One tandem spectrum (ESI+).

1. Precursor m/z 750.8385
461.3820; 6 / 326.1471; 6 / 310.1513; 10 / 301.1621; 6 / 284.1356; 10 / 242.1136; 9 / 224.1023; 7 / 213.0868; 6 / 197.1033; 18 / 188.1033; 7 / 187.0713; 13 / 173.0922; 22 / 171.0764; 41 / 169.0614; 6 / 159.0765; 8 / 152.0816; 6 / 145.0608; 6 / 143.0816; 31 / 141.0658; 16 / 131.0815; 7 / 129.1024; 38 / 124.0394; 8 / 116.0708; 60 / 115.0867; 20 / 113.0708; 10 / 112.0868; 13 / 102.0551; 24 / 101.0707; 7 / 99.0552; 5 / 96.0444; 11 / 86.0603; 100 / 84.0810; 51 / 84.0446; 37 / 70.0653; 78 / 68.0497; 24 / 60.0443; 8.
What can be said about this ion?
By mass alone: 171.0764 C7H11N2O3+, 143.0816 C6H11N2O2+, 129.1024 C6H13N2O+, 116.0708 C5H10NO2+, 86.0603 C4H8NO+, 84.0810 C5H10N+, 84.0446 C4H6NO+, 70.0653 C4H8N+. No confident formula. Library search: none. Collision energy 60.

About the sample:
Source given for the study: Homo sapiens
Project: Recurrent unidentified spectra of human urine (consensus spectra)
